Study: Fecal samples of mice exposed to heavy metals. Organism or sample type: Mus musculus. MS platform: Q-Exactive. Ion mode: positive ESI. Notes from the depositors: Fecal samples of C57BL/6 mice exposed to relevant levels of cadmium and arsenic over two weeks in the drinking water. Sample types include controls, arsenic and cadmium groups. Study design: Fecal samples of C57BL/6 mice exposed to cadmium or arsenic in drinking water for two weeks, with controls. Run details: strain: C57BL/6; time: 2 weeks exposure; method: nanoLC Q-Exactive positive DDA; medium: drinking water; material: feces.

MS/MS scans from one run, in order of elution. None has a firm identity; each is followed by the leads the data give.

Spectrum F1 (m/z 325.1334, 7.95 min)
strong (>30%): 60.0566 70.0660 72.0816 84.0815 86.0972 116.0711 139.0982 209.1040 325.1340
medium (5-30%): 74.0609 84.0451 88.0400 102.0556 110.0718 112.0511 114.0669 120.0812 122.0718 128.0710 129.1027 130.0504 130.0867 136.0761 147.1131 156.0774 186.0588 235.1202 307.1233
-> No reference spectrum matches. Formula candidates: C14H21N4O3S+ (score 0.50, explains 100%). Mass differences fit H2O to 307.1233. Fragments with one fitting formula: 156.0774 C6H10N3O2+, 147.1131 C6H15N2O2+, 139.0982 C6H11N4+, 130.0504 C5H8NO3+, 122.0718 C6H8N3+, 120.0812 C8H10N+, 116.0711 C5H10NO2+, 112.0511 C4H6N3O+, 110.0718 C5H8N3+, 102.0556 C4H8NO2+, 88.0400 C3H6NO2+, 86.0972 C5H12N+, 84.0815 C5H10N+, 84.0451 C4H6NO+, 74.0609 C3H8NO+, 72.0816 C4H10N+, 70.0660 C4H8N+. Often a marker: 110.0718 (histidine immonium), 86.0972 (leucine or isoleucine immonium), 84.0815 (lysine or pipecolate immonium); isomers are possible.

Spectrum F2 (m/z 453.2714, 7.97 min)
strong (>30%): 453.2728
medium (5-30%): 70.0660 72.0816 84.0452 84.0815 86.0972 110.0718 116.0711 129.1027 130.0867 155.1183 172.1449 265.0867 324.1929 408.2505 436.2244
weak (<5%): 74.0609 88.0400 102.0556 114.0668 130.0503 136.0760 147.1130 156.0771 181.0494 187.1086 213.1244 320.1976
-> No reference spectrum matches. Formula: undetermined. Mass differences fit CH3NO to 408.2505. Fragments with one fitting formula: 172.1449 C8H18N3O+, 156.0771 C6H10N3O2+, 147.1130 C6H15N2O2+, 130.0503 C5H8NO3+, 116.0711 C5H10NO2+, 114.0668 C4H8N3O+, 110.0718 C5H8N3+, 102.0556 C4H8NO2+, 88.0400 C3H6NO2+, 86.0972 C5H12N+, 84.0815 C5H10N+, 84.0452 C4H6NO+, 74.0609 C3H8NO+, 72.0816 C4H10N+, 70.0660 C4H8N+. Often a marker: 110.0718 (histidine immonium), 84.0815 (lysine or pipecolate immonium), 84.0452 (glutamate or glutamine fragment); isomers are possible.

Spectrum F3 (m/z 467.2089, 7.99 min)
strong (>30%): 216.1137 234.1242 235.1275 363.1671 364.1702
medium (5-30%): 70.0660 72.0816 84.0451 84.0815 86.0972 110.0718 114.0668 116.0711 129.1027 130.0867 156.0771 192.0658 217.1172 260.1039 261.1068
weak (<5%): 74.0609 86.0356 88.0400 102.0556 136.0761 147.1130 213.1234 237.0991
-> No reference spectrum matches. Formula: undetermined. Fragments with one fitting formula: 156.0771 C6H10N3O2+, 116.0711 C5H10NO2+, 114.0668 C4H8N3O+, 110.0718 C5H8N3+, 86.0972 C5H12N+, 84.0815 C5H10N+, 84.0451 C4H6NO+, 72.0816 C4H10N+, 70.0660 C4H8N+. Often a marker: 86.0972 (leucine or isoleucine immonium), 84.0815 (lysine or pipecolate immonium), 70.0660 (proline immonium); isomers are possible.

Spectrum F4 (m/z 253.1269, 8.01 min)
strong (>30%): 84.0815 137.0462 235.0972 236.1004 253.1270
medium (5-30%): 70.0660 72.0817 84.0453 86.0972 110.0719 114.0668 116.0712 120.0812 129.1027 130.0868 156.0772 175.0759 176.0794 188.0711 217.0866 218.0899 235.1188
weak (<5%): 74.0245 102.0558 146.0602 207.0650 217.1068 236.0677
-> Ion formula probably C13H18NO4+. What was isolated is the M+1 isotope of that ion.

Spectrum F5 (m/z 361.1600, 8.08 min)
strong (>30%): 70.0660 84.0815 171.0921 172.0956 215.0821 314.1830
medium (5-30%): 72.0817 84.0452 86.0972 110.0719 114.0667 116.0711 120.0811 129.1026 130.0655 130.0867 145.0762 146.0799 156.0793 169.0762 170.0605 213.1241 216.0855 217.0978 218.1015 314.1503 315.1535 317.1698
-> Ion C18H22N3O5+, likely [M+H]+ of C18H21N3O5; structure open. What was isolated is the M+1 isotope of that ion. Confidence 0.78.

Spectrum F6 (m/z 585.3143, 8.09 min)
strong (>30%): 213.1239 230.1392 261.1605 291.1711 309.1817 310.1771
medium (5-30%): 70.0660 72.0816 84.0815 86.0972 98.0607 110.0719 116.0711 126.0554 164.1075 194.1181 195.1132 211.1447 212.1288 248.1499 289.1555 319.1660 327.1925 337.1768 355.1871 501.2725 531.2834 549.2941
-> Ion C27H45N4O10+, likely [M+H]+ of C27H44N4O10; structure open. Confidence 0.86.
Peak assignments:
- 549.2941: C27H41N4O8+ loss of 2 H2O
- 531.2834: C27H39N4O7+ loss of 3 H2O
- 355.1871: C17H27N2O6+
- 337.1768: C17H25N2O5+
- 327.1925: C16H27N2O5+
- 319.1660: C17H23N2O4+
- 310.1771: C15H24N3O4+
- 309.1817: C16H25N2O4+
- 291.1711: C16H23N2O3+
- 289.1555: C16H21N2O3+
- 261.1605: C15H21N2O2+
- 248.1499: C11H22NO5+
- 230.1392: C11H20NO4+
- 213.1239: C10H17N2O3+
- 212.1288: C11H18NO3+
- 211.1447: C11H19N2O2+
- 195.1132: C10H15N2O2+
- 194.1181: C11H16NO2+
- 164.1075: C10H14NO+
- 126.0554: C6H8NO2+
- 116.0711: C5H10NO2+
- 110.0719: C5H8N3+
- 98.0607: C5H8NO+
- 86.0972: C5H12N+
- 84.0815: C5H10N+
- 72.0816: C4H10N+
- 70.0660: C4H8N+
Ranked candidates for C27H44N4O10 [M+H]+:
- 11% CC(C)CC(NCC(=O)C(O)C(O)C(O)CO)C(=O)N1CCCC1C(=O)N1CCCC1C(=O)N1CCCC1C(=O)O (in silico)
- 3% CCC(C)C(NCC(=O)C(O)C(O)C(O)CO)C(=O)N1CCCC1C(=O)N1CCCC1C(=O)N1CCCC1C(=O)O (in silico)
- 86% something else

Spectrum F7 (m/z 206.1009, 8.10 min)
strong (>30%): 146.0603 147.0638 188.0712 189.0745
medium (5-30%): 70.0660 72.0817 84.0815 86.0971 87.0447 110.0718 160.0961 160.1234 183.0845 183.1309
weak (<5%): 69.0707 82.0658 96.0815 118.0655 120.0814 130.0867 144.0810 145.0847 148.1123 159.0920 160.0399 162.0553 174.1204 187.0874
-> Composition C11H13N2O2+; not identified further. What was isolated is the M+1 isotope of that ion.

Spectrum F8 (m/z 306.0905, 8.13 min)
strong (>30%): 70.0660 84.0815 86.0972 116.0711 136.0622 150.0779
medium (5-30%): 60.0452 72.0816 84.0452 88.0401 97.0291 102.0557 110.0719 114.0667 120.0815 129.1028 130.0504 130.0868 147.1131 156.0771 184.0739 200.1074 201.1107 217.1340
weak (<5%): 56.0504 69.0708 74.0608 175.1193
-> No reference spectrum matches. Formula: undetermined. Fragments with one fitting formula: 156.0771 C6H10N3O2+, 120.0815 C8H10N+, 116.0711 C5H10NO2+, 114.0667 C4H8N3O+, 110.0719 C5H8N3+, 102.0557 C4H8NO2+, 97.0291 C5H5O2+, 88.0401 C3H6NO2+, 86.0972 C5H12N+, 84.0815 C5H10N+, 84.0452 C4H6NO+, 72.0816 C4H10N+, 70.0660 C4H8N+, 60.0452 C2H6NO+. Often a marker: 110.0719 (histidine immonium), 84.0815 (lysine or pipecolate immonium), 70.0660 (proline immonium); isomers are possible.

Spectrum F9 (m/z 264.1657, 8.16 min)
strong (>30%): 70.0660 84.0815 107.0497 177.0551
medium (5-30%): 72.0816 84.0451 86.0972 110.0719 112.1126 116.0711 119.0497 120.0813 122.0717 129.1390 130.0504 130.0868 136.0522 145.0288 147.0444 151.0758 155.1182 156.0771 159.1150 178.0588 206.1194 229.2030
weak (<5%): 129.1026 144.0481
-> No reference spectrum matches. Formula: undetermined.

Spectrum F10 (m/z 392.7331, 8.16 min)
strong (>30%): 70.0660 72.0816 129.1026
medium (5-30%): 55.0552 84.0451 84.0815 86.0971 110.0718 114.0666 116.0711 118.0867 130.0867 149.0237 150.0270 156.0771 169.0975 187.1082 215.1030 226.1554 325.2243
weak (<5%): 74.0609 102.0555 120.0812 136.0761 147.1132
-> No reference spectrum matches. Formula: undetermined. Fragments with one fitting formula: 156.0771 C6H10N3O2+, 118.0867 C5H12NO2+, 116.0711 C5H10NO2+, 114.0666 C4H8N3O+, 110.0718 C5H8N3+, 86.0971 C5H12N+, 84.0815 C5H10N+, 84.0451 C4H6NO+, 72.0816 C4H10N+, 70.0660 C4H8N+, 55.0552 C4H7+. Often a marker: 86.0971 (leucine or isoleucine immonium), 84.0815 (lysine or pipecolate immonium), 70.0660 (proline immonium); isomers are possible.

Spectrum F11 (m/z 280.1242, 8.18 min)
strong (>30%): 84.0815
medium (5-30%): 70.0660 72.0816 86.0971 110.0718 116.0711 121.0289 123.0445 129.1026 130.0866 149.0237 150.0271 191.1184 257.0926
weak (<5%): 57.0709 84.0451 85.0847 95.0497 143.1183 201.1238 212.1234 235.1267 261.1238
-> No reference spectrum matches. Formula: undetermined. Fragments with one fitting formula: 110.0718 C5H8N3+, 72.0816 C4H10N+, 70.0660 C4H8N+.

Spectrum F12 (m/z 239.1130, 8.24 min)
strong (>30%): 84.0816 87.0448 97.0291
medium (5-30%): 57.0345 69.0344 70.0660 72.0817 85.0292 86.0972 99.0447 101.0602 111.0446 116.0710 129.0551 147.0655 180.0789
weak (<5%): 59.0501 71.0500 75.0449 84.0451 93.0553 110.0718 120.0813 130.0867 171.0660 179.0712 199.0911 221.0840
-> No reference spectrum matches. Formula: undetermined. Fragments with one fitting formula: 116.0710 C5H10NO2+, 101.0602 C5H9O2+, 87.0448 C4H7O2+, 86.0972 C5H12N+, 84.0816 C5H10N+, 72.0817 C4H10N+, 70.0660 C4H8N+, 57.0345 C3H5O+. Often a marker: 84.0816 (lysine or pipecolate immonium); isomers are possible.

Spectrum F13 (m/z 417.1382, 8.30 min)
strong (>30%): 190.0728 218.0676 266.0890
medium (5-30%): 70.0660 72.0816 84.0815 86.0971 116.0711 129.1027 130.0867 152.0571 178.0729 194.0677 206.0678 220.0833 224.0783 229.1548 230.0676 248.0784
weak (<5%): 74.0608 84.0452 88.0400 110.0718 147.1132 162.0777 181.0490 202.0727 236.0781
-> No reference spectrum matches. Formula: undetermined. Fragments with one fitting formula: 116.0711 C5H10NO2+, 86.0971 C5H12N+, 84.0815 C5H10N+, 72.0816 C4H10N+, 70.0660 C4H8N+. Often a marker: 86.0971 (leucine or isoleucine immonium), 84.0815 (lysine or pipecolate immonium), 70.0660 (proline immonium); isomers are possible.

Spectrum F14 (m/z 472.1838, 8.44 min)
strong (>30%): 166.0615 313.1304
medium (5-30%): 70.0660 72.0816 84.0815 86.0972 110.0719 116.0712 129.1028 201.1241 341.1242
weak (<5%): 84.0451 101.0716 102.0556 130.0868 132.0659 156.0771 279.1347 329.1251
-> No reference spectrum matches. Formula candidates: C22H26N5O7+ (score 0.11, explains 100%). Fragments with one fitting formula: 129.1028 C6H13N2O+, 116.0712 C5H10NO2+, 110.0719 C5H8N3+, 86.0972 C5H12N+, 84.0815 C5H10N+, 72.0816 C4H10N+, 70.0660 C4H8N+. Often a marker: 70.0660 (proline immonium); isomers are possible.

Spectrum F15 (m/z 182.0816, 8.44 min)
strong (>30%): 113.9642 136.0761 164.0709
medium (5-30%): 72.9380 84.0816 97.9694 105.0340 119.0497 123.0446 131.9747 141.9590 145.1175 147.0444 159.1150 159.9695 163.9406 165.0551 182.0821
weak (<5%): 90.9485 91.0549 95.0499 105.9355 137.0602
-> Ion C9H12NO3+, likely [M+H]+ of C9H11NO3; structure open. Confidence 0.85.
Peak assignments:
- 182.0821: C9H12NO3+ (precursor)
- 165.0551: C9H9O3+ loss of NH3
- 164.0709: C9H10NO2+ loss of H2O
- 147.0444: C9H7O2+ loss of H2O + NH3
- 136.0761: C8H10NO+ loss of CH2O2
- 123.0446: C7H7O2+ loss of C2H5NO
- 119.0497: C8H7O+ loss of CH5NO2
- 105.0340: C7H5O+ loss of C2H7NO2
- 91.0549: C7H7+ loss of C2H5NO3
- 84.0816: C5H10N+ loss of C4H2O3

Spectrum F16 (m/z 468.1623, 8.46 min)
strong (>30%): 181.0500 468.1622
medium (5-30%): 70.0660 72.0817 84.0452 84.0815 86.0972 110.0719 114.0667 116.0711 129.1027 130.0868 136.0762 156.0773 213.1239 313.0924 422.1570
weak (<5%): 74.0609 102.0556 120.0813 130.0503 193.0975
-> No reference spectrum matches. Formula candidates: C20H26N3O10+ (score 0.82, explains 100%). If right, neutral C20H25N3O10, [M+H]+. Under C20H26N3O10+: fragment formulas: 422.1570 C19H24N3O8+, 313.0924 C14H17O8+, 213.1239 C10H17N2O3+, 181.0500 C9H9O4+, 156.0773 C6H10N3O2+, 136.0762 C8H10NO+, 130.0868 C6H12NO2+, 129.1027 C6H13N2O+, 116.0711 C5H10NO2+, 114.0667 C4H8N3O+, 110.0719 C5H8N3+, 102.0556 C4H8NO2+, 86.0972 C5H12N+, 84.0815 C5H10N+, 84.0452 C4H6NO+, 74.0609 C3H8NO+, 72.0817 C4H10N+, 70.0660 C4H8N+. Mass differences fit CH2O2 to 422.1570.

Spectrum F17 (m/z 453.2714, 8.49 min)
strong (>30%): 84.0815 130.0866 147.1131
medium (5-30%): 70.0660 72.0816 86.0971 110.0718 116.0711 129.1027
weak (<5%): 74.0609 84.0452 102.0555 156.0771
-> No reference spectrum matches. Formula candidates: C22H37N4O6+ (score 0.22, explains 100%). Fragments with one fitting formula: 147.1131 C6H15N2O2+, 116.0711 C5H10NO2+, 110.0718 C5H8N3+, 86.0971 C5H12N+, 84.0815 C5H10N+, 72.0816 C4H10N+, 70.0660 C4H8N+. Often a marker: 84.0815 (lysine or pipecolate immonium); isomers are possible.

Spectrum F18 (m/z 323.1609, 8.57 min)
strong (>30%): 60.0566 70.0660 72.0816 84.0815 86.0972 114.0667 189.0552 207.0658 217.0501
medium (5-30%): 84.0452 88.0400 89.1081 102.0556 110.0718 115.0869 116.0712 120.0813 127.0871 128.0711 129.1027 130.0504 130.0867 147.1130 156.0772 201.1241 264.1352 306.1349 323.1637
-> Ion C16H23N2O5+, likely [M+H]+ of C16H22N2O5; structure open. Confidence 0.75.
Peak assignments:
- 323.1637: C16H23N2O5+ (precursor)
- 306.1349: C16H20NO5+ loss of NH3
- 207.0658: C11H11O4+
- 201.1241: C9H17N2O3+
- 189.0552: C11H9O3+
- 147.1130: C6H15N2O2+
- 130.0867: C6H12NO2+
- 130.0504: C5H8NO3+
- 129.1027: C6H13N2O+
- 128.0711: C6H10NO2+
- 127.0871: C6H11N2O+
- 120.0813: C8H10N+
- 116.0712: C5H10NO2+
- 115.0869: C5H11N2O+
- 102.0556: C4H8NO2+
- 89.1081: C4H13N2+
- 88.0400: C3H6NO2+
- 86.0972: C5H12N+
- 84.0815: C5H10N+
- 84.0452: C4H6NO+
- 72.0816: C4H10N+
- 70.0660: C4H8N+

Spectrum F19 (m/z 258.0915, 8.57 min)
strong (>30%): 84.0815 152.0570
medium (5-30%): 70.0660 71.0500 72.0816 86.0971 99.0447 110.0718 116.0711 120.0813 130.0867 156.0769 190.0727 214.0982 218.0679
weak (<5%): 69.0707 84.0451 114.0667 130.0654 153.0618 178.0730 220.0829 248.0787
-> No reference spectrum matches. Formula: undetermined. Fragments with one fitting formula: 156.0769 C6H10N3O2+, 120.0813 C8H10N+, 116.0711 C5H10NO2+, 110.0718 C5H8N3+, 99.0447 C5H7O2+, 86.0971 C5H12N+, 84.0815 C5H10N+, 72.0816 C4H10N+, 71.0500 C4H7O+, 70.0660 C4H8N+. Often a marker: 86.0971 (leucine or isoleucine immonium), 84.0815 (lysine or pipecolate immonium), 70.0660 (proline immonium); isomers are possible.
